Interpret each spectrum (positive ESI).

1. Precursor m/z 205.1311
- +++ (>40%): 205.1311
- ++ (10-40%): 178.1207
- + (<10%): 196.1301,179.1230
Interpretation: Composition C10H18N2NaO+; not identified further. A better scan would help confirm this. RT = 3.2 min

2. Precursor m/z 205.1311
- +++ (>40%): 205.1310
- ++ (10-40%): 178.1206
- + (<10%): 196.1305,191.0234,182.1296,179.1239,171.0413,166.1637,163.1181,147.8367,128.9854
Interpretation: Composition C10H18N2NaO+; not identified further. A better scan would help confirm this. (p = 0.93). RT = 3.2 min.
Peak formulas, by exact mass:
  205.1310 C10H18N2NaO+ (precursor)
  178.1206 C9H17NNaO+ (loss of HCN)

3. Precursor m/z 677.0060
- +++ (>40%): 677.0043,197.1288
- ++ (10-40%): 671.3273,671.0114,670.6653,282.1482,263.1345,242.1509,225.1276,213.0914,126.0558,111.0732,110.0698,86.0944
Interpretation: No annotation. RT = 3.2 min

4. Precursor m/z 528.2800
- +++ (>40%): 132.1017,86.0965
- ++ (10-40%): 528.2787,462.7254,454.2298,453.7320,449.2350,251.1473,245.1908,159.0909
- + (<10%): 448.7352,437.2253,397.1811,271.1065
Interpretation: Low-mass fragments fit 159.0909 C10H11N2+, 132.1017 C6H14NO2+, 86.0965 C5H12N+. RT = 3.2 min

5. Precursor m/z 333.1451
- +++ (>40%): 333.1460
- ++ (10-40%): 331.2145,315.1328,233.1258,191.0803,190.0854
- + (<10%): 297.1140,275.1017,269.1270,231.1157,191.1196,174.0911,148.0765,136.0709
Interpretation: Mass differences fit H2O to 315.1328. RT = 3.2 min

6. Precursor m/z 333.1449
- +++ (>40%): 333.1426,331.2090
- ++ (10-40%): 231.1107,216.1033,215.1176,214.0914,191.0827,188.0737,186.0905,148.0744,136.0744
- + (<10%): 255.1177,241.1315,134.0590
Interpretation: Composition C17H21N2O5+; not identified further. A better scan would help confirm this. RT = 3.2 min

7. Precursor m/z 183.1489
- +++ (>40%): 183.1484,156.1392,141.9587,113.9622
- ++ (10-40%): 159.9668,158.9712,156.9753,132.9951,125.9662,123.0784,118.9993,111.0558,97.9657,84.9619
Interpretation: Composition C10H19N2O+; not identified further. A better scan would help confirm this. Much of the strong signal is not assigned to this ion. RT = 3.2 min

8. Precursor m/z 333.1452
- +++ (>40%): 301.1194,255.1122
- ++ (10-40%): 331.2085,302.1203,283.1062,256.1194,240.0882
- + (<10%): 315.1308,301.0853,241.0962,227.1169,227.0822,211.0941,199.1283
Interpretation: Best ion formula, uncertain: C17H21N2O5+. A better scan would help confirm this. RT = 3.3 min

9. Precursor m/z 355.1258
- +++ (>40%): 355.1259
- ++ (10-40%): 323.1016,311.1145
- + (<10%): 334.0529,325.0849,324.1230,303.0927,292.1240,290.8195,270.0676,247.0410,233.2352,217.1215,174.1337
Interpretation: Best ion formula, uncertain: C17H20N2NaO5+. A better scan would help confirm this. RT = 3.3 min

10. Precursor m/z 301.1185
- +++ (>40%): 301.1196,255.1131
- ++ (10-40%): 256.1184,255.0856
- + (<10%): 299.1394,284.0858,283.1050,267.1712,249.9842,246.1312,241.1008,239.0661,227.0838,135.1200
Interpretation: Mass differences fit CH2O2 to 255.1131. RT = 3.3 min

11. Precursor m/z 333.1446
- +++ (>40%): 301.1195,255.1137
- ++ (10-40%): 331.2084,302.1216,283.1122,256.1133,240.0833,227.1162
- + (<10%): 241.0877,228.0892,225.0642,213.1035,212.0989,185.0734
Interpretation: Best ion formula, uncertain: C17H21N2O5+. A better scan would help confirm this. RT = 3.3 min

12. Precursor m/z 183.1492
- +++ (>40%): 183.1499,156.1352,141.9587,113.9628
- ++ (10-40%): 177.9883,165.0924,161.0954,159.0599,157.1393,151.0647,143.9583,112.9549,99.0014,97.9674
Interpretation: Composition C10H19N2O+; not identified further. A better scan would help confirm this. Much of the strong signal is not assigned to this ion. RT = 3.3 min

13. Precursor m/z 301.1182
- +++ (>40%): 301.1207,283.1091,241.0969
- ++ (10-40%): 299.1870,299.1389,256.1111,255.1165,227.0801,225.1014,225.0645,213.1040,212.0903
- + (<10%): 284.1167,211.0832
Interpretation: Likely formula C16H16N2O4 ([M+H]+, ion C16H17N2O4+). RT = 3.4 min

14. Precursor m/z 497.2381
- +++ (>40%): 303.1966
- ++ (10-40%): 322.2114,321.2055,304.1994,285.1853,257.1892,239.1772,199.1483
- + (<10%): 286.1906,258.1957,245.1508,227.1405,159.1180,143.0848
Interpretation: Composition C25H37O10+; not identified further. A better scan would help confirm this. RT = 3.4 min

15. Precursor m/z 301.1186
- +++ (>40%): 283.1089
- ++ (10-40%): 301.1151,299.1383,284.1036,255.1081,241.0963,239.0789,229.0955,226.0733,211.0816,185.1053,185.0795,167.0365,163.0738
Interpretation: Best ion formula, uncertain: C16H17N2O4+. RT = 3.4 min

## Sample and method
Species: Homo sapiens
Acquired on: maXis 4G
Preparation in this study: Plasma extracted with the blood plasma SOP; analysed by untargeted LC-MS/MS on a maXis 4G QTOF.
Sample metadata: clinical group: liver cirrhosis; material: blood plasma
Project: Nobel twin study blood plasma
Keywords: blood, serum, twins, NAFLD, Cirrhosis
Repository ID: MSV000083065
